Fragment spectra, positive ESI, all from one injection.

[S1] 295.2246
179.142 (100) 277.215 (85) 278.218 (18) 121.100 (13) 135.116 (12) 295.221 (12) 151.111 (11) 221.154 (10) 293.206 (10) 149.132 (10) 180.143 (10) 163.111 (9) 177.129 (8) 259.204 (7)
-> Tentatively the lipid FA 18:3;O (C18H30O3, [M+H]+). Confidence 0.50. Retention time: 6.2 min.
Annotated peaks: 121.100: C9H13+; 135.116: C10H15+; 149.132: C11H17+; 151.111: C10H15O+; 163.111: C11H15O+; 177.129: C12H17O+; 179.142: C12H19O+; 221.154: C14H21O2+ (loss of C4H10O); 259.204: C18H27O+ (loss of 2 H2O); 277.215: C18H29O2+ (loss of H2O)

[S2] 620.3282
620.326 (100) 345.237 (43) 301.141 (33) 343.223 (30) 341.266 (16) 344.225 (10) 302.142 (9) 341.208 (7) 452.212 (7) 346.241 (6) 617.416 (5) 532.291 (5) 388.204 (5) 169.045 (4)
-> [M+Na]+ of C33H47N3O7; best candidate, uncertain: Yanucamide A, C#CCCCC1OC(=O)CCNC(=O)C(Cc2ccccc2)N(C)C(=O)C(C(C)C)OC(=O)C(C(C)C)NC(=O)C1(C)C. This scan alone may not settle the call. Confidence 0.52. Retention time: 6.6 min.
Chance of each structure for C33H47N3O7 [M+Na]+: 0.52 Yanucamide A, C#CCCCC1OC(=O)CCNC(=O)C(Cc2ccccc2)N(C)C(=O)C(C(C)C)OC(=O)C(C(C)C)NC(=O)C1(C)C; 0.48 something else

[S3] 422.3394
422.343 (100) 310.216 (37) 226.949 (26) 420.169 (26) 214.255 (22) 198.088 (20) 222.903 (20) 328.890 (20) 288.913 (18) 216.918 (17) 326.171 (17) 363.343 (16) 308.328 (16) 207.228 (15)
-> Ion formula probably C27H45NNaO+. Another ion of the same compound would help confirm this. Much of the strong signal is not assigned to this ion. Retention time: 10.6 min.

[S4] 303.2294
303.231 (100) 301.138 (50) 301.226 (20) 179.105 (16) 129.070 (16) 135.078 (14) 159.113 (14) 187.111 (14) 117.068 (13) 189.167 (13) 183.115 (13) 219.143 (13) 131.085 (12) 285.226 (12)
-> Ion formula probably C20H31O2+. This scan alone may not settle the call. Retention time: 6.8 min.

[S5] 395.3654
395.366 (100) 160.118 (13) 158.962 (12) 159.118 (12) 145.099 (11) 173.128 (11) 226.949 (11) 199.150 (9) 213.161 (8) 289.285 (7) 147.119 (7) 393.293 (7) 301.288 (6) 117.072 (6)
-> Ion formula probably C29H47+. This scan alone may not settle the call. Retention time: 10.3 min.

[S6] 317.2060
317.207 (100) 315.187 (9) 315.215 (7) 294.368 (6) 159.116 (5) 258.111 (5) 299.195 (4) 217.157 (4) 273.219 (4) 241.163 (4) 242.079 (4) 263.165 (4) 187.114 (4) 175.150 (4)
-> Ion formula probably C18H30NaO3+. Another ion of the same compound would help confirm this. Retention time: 6.1 min.

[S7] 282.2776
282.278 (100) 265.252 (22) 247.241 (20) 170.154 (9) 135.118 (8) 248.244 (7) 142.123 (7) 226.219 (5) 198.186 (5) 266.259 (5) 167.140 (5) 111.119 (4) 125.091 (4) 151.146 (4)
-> Likely formula C18H35NO ([M+H]+, ion C18H36NO+). Retention time: 8.2 min.

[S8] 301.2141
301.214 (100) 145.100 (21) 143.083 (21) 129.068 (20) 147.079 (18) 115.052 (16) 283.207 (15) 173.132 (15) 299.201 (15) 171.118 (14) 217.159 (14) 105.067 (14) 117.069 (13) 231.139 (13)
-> Ion formula probably C20H29O2+. Confidence 0.84. Retention time: 4.5 min.
Annotated peaks: 115.052: C9H7+; 117.069: C9H9+; 129.068: C10H9+; 145.100: C11H13+; 147.079: C10H11O+; 171.118: C13H15+; 173.132: C13H17+; 217.159: C15H21O+ (loss of C5H8O); 231.139: C15H19O2+ (loss of C5H10); 283.207: C20H27O+ (loss of H2O); 301.214: C20H29O2+ precursor

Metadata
Source: Cyanobacteria
Acquired on: maXis
Preparation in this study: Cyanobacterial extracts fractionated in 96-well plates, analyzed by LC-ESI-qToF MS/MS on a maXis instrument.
Run details: method: LC-ESI-qToF MS/MS, maXis
Dataset: Cyanobacteria
Repository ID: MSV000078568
